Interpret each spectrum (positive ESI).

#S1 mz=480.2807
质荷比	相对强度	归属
97.101	21	C7H13+
109.101	28	C8H13+
125.096	56	C8H13O+
137.060	47	C8H9O2+
155.107	17	C9H15O2+
173.081	27	C8H13O4+
173.117	49	C9H17O3+
189.112	44	C9H17O4+
227.128	100	C12H19O4+
245.138	58	C12H21O5+
275.148	31	C13H23O6+
373.185	29
427.233	25	C22H35O8+ loss of 2 H2O + NH3
445.243	95	C22H37O9+ loss of H2O + NH3
-> Ion formula probably C22H42NO10+. Retention time: 4.6 min.

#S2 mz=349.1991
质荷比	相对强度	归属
67.054	4	C5H7+
81.070	4	C6H9+
93.070	3	C7H9+
109.101	7	C8H13+
125.096	3	C8H13O+
155.106	5	C9H15O2+ loss of C9H15NaO3
173.117	19	C9H17O3+ loss of C9H13NaO2
189.112	3	C9H17O4+ loss of C9H13NaO
195.138	4	C12H19O2+ loss of C6H11NaO3
267.120	3	C12H20NaO5+ loss of C6H10
277.216	5
295.226	3
331.190	3
349.199	100	precursor
-> Ion formula probably C18H30NaO5+. Retention time: 4.6 min.

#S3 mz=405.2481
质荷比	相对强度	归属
55.055	17	C4H7+
83.085	19	C6H11+
97.101	67	C7H13+
107.085	20	C8H11+
125.096	100	C8H13O+
143.107	16	C8H15O2+
153.091	12	C9H13O2+
171.102	16	C9H15O3+
189.112	92	C9H17O4+
217.143	83	C11H21O4+ loss of C9H16O4
227.128	43	C12H19O4+ loss of C8H18O4
245.138	79	C12H21O5+ loss of C8H16O3
369.227	25	C20H33O6+ loss of 2 H2O
387.238	76	C20H35O7+ loss of H2O
-> Ion formula probably C20H37O8+. Retention time: 4.6 min.

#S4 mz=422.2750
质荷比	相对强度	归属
59.049	17	C3H7O+
83.085	15	C6H11+
97.101	45	C7H13+
107.086	21	C8H11+
115.075	13	C6H11O2+
125.096	78	C8H13O+
143.107	15	C8H15O2+
189.112	87	C9H17O4+
217.143	100	C11H21O4+
227.128	39	C12H19O4+ loss of C8H21NO4
245.138	94	C12H21O5+ loss of C8H19NO3
369.227	28	C20H33O6+ loss of 2 H2O + NH3
387.238	98	C20H35O7+ loss of H2O + NH3
388.241	14
-> Ion formula probably C20H40NO8+. Retention time: 4.6 min.

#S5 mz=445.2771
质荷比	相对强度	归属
59.049	5	C3H7O+
67.054	5	C5H7+
83.085	3	C6H11+
97.101	9	C7H13+
99.044	3	C5H7O2+
107.086	4	C8H11+
109.101	9	C8H13+
125.096	14	C8H13O+
155.107	4	C9H15O2+
173.117	11	C9H17O3+
189.112	10	C9H17O4+
227.128	6	C12H19O4+
427.234	3
445.278	100	precursor
-> C21H42NaO8+; most likely C21H42O8 as [M+Na]+. No structure assigned. This ion alone may not settle the call. Retention time: 4.6 min.

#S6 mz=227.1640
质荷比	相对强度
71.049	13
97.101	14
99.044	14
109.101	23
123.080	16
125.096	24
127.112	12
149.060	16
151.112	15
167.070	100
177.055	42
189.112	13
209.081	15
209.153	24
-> C13H23O3+; most likely C13H22O3 as [M+H]+. No structure assigned. Retention time: 4.6 min.

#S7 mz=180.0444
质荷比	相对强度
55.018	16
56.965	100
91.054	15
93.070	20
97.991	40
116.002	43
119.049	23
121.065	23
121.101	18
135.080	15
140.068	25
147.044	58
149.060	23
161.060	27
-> Reads as calcium adduct ion (CaC6H10N3O+). This scan alone may not settle the call. Retention time: 4.7 min.

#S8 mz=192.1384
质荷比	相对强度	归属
93.070	5	C7H9+ loss of C5H9NO
100.076	4	C5H10NO+ loss of C7H8
105.070	27	C8H9+ loss of C4H9NO
107.085	5	C8H11+ loss of C4H7NO
119.049	65	C8H7O+ loss of C4H11N
119.086	4	C9H11+ loss of C3H7NO
133.065	43	C9H9O+ loss of C3H9N
133.101	12	C10H13+ loss of C2H5NO
135.080	5	C9H11O+ loss of C3H7N
135.117	8	C10H15+ loss of C2H3NO
147.117	5	C11H15+ loss of CH3NO
161.060	100
175.148	5
192.138	93	precursor
-> Composition C12H18NO+; not identified further. Retention time: 4.7 min.

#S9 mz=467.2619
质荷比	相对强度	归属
59.049	8	C3H7O+
71.049	7	C4H7O+
99.044	23	C5H7O2+
107.086	6	C8H11+
109.065	6	C7H9O+
123.042	10	C5H8NaO2+
125.096	6	C8H13O+
165.089	7	C8H14NaO2+
251.125	20	C12H20NaO4+
325.162	9	C15H26NaO6+ loss of C8H14O2
351.177	19	C17H28NaO6+ loss of C6H12O2
409.219	6	C20H34NaO7+ loss of C3H6O
449.252	7
467.262	100	precursor
-> Ion formula probably C23H40NaO8+. Retention time: 4.7 min.

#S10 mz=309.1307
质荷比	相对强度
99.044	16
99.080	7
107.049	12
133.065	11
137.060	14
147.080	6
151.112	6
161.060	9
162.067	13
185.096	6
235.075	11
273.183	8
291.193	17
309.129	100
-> Fragments with one fitting formula: 151.112 C10H15O+, 137.060 C8H9O2+, 107.049 C7H7O+, 99.080 C6H11O+, 99.044 C5H7O2+. Retention time: 4.7 min.

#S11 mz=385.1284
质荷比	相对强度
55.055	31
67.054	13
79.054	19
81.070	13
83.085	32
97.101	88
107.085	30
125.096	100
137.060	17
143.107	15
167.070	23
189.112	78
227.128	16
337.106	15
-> Ranked ion formulas (unconfirmed): C21H21O7+ 0.89. Under C21H21O7+: assigned ions: 337.106 C20H17O5+, 167.070 C9H11O3+, 137.060 C8H9O2+, 125.096 C8H13O+, 107.085 C8H11+, 97.101 C7H13+, 83.085 C6H11+, 81.070 C6H9+, 79.054 C6H7+, 67.054 C5H7+, 55.055 C4H7+. Retention time: 4.7 min.

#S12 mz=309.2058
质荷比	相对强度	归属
71.049	26	C4H7O+
99.044	100	C5H7O2+
99.080	28	C6H11O+
107.049	39	C7H7O+
123.080	23	C8H11O+ loss of C10H18O3
133.065	43	C9H9O+ loss of C9H20O3
137.060	47	C8H9O2+ loss of C10H20O2
147.080	24	C10H11O+ loss of C8H18O3
161.060	32	C10H9O2+ loss of C8H20O2
162.067	42	C10H10O2+•
235.075	35
273.184	27
277.121	22
291.194	61
-> C18H29O4+; most likely C18H28O4 as [M+H]+. No structure assigned. Retention time: 4.7 min.

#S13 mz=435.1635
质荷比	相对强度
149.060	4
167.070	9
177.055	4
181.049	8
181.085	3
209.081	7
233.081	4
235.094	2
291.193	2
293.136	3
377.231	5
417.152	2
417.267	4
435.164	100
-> Ranked ion formulas (unconfirmed): C20H28NaO9+ 0.17. Neutral losses: H2O to 417.152. Fragments with one fitting formula: 167.070 C9H11O3+. Retention time: 4.7 min.

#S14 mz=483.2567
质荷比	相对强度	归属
59.049	9	C3H7O+
80.023	7
81.070	5	C6H9+
99.044	10	C5H7O2+
101.060	5	C5H9O2+
107.086	6	C8H11+
111.044	11	C6H7O2+
123.042	73	C5H8NaO2+
125.096	7	C8H13O+
137.060	6	C8H9O2+
167.068	13	C7H12NaO3+
251.126	7	C12H20NaO4+
267.121	16	C12H20NaO5+
483.255	100	precursor
-> Ion formula probably C23H40NaO9+. Retention time: 4.7 min.

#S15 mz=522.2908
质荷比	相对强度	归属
69.034	14	C4H5O+
81.034	9	C5H5O+
83.049	12	C5H7O+
97.101	26	C7H13+
107.086	10	C8H11+
111.044	100	C6H7O2+
125.096	52	C8H13O+
171.102	11	C9H15O3+
189.112	70	C9H17O4+
299.149	49	C15H23O6+
317.159	17	C15H25O7+
469.243	69	C24H37O9+ loss of 2 H2O + NH3
470.246	9
487.254	36	C24H39O10+ loss of H2O + NH3
-> C24H44NO11+; most likely C24H40O11 as [M+NH4]+. No structure assigned. Retention time: 4.7 min.

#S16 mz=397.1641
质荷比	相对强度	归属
95.086	5	C7H11+
99.044	4	C5H7O2+
123.044	12	C7H7O2+
125.096	5	C8H13O+
147.044	8	C9H7O2+
151.039	10	C8H7O3+
163.039	11	C9H7O3+
165.055	7	C9H9O3+
175.039	57	C10H7O3+
205.049	7	C11H9O4+ loss of C12H16O2
245.117	100	C15H17O3+ loss of C8H8O3
246.121	9
327.086	33	C18H15O6+ loss of C5H10
397.165	59	precursor
-> Ion formula probably C23H25O6+. Retention time: 4.7 min.

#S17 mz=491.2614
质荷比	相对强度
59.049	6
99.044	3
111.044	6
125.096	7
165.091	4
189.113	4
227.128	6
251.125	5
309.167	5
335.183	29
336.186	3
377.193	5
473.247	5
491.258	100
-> Fragments with one fitting formula: 125.096 C8H13O+, 111.044 C6H7O2+, 99.044 C5H7O2+, 59.049 C3H7O+. Retention time: 4.7 min.

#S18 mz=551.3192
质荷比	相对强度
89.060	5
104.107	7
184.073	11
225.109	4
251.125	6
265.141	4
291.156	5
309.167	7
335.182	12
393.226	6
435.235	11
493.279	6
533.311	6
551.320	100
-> Fragments with one fitting formula: 104.107 C5H14NO+, 89.060 C4H9O2+. Commonly read as 104.107 (choline), 89.060 (polyethylene glycol unit), though other structures fit. Retention time: 4.8 min.

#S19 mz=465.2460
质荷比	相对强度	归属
59.049	7	C3H7O+
73.065	10	C4H9O+
87.044	7	C4H7O2+
95.085	6	C7H11+
99.044	8	C5H7O2+
107.086	9	C8H11+
123.042	16	C5H8NaO2+
125.096	11	C8H13O+
165.090	7	C10H13O2+
249.110	32	C12H18NaO4+
251.125	22	C12H20NaO4+
265.141	6	C13H22NaO4+
447.227	7
465.244	100	precursor
-> C23H38NaO8+; most likely C23H38O8 as [M+Na]+. No structure assigned. Retention time: 4.8 min.

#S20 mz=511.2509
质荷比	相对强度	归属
59.049	5	C3H7O+
93.070	2	C7H9+
99.044	2	C5H7O2+
107.085	3	C8H11+
125.096	4	C8H13O+
137.060	3	C8H9O2+
167.070	5	C9H11O3+
189.111	2	C9H17O4+
211.094	2	C9H16NaO4+
245.138	2	C12H21O5+
267.120	21	C12H20NaO5+
323.146	10	C15H24NaO6+ loss of C9H16O4
471.190	6
511.249	100	precursor
-> Ion formula probably C24H40NaO10+. Retention time: 4.8 min.

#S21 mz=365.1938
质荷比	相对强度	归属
93.070	4	C7H9+
95.086	4	C7H11+
99.044	6	C5H7O2+
99.080	4	C6H11O+
107.086	4	C8H11+
109.065	4	C7H9O+
125.096	4	C8H13O+
167.070	6	C9H11O3+ loss of C9H19NaO3
168.073	6
177.089	12	C9H14NaO2+ loss of C9H16O4
211.094	7	C9H16NaO4+ loss of C9H14O2
305.173	4
347.183	5	C18H28NaO5+ loss of H2O
365.192	100	precursor
-> Ion formula probably C18H30NaO6+. Retention time: 4.8 min.

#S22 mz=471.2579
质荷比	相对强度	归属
67.054	27	C5H7+
97.101	41	C7H13+
107.086	23	C8H11+
109.101	35	C8H13+
111.044	100	C6H7O2+
121.101	31	C9H13+
125.096	63	C8H13O+
189.112	53	C9H17O4+
227.128	50	C12H19O4+
245.070	30
245.138	39	C12H21O5+
301.096	26
309.148	25
471.257	67	precursor
-> C24H39O9+; most likely C24H38O9 as [M+H]+. No structure assigned. Retention time: 4.8 min.

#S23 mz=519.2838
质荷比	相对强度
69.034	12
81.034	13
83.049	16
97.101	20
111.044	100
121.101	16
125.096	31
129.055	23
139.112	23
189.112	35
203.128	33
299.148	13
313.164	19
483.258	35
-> Fragments with one fitting formula: 139.112 C9H15O+, 129.055 C6H9O3+, 125.096 C8H13O+, 121.101 C9H13+, 111.044 C6H7O2+, 97.101 C7H13+, 83.049 C5H7O+, 81.034 C5H5O+, 69.034 C4H5O+. Retention time: 4.8 min.

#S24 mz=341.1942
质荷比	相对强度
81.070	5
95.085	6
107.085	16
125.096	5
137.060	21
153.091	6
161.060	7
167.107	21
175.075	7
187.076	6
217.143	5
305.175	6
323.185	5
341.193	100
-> Fragments with one fitting formula: 167.107 C10H15O2+, 137.060 C8H9O2+, 125.096 C8H13O+, 107.085 C8H11+, 95.085 C7H11+, 81.070 C6H9+. Retention time: 4.8 min.

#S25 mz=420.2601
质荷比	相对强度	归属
83.086	13	C6H11+
95.085	60	C7H11+
97.101	21	C7H13+
107.086	13	C8H11+
125.096	44	C8H13O+
159.102	20	C8H15O3+
189.112	46	C9H17O4+
213.112	24	C11H17O4+
215.128	66	C11H19O4+
227.128	100	C12H19O4+ loss of C8H19NO4
229.143	19	C12H21O4+ loss of C8H17NO4
231.122	17	C11H19O5+ loss of C9H19NO3
245.138	65	C12H21O5+ loss of C8H17NO3
385.222	95	C20H33O7+ loss of H2O + NH3
-> Ion formula probably C20H38NO8+. Retention time: 4.8 min.

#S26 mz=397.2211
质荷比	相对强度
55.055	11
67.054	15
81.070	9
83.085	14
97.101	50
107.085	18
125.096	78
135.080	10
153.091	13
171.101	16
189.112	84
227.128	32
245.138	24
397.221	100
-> Ranked ion formulas (unconfirmed): C21H33O7+ 0.82. Under C21H33O7+: fragments: 245.138 C12H21O5+, 227.128 C12H19O4+, 189.112 C9H17O4+, 171.101 C9H15O3+, 153.091 C9H13O2+, 135.080 C9H11O+, 125.096 C8H13O+, 107.085 C8H11+, 97.101 C7H13+, 83.085 C6H11+, 81.070 C6H9+, 67.054 C5H7+, 55.055 C4H7+. Retention time: 4.8 min.

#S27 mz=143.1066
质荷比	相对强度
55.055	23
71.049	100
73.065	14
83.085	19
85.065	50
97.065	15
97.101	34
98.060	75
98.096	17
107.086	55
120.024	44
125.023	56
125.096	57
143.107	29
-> Neutral losses: H2O to 125.096, 2 H2O to 107.086, CH2O2 to 97.101, C2H4O2 to 83.085. Fragments with one fitting formula: 125.096 C8H13O+, 98.096 C6H12N+, 98.060 C5H8NO+, 97.101 C7H13+, 97.065 C6H9O+, 85.065 C5H9O+, 83.085 C6H11+, 73.065 C4H9O+, 71.049 C4H7O+, 55.055 C4H7+. Retention time: 4.8 min.

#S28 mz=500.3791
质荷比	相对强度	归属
57.034	8	C3H5O+
59.049	100	C3H7O+
99.080	3
111.044	8	C6H7O2+
115.075	5	C6H11O2+
117.091	49	C6H13O2+
129.054	2
155.070	6	C8H11O3+
173.081	9	C8H13O4+
175.133	22	C9H19O3+
201.112	2
233.175	8	C12H25O4+
373.185	3
483.352	5	C24H51O9+ loss of NH3
-> [M+NH4]+ of C24H50O9, probably PPG (8), CC(O)COC(C)COC(C)COC(C)COC(C)COC(C)COC(C)COC(C)CO. Likely class: Organooxygen compounds. Retention time: 4.8 min.
Chance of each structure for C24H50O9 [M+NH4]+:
PPG (8), CC(O)COC(C)COC(C)COC(C)COC(C)COC(C)COC(C)COC(C)CO, p=71%
CC(O)COC(C)COC(C)COC(C)COCC(C)OCC(C)OCC(C)OCC(C)O, p=6%
something else, p=23%

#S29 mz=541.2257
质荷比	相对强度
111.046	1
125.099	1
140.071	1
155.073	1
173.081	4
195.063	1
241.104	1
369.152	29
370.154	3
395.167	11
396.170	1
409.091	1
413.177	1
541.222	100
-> Neutral losses: C6H10O4 to 395.167. Fragments with one fitting formula: 173.081 C8H13O4+. Retention time: 4.9 min.

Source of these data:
Source given for the study: built environment
MS platform: Q Exactive
Sample metadata: material: wood surface swab; surface location: couch_Rarmrest; extract: 50% ethanol; method: C18 positive ESI Q Exactive Plus; setting: office building
Study: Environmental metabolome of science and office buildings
Tags: built environment
MassIVE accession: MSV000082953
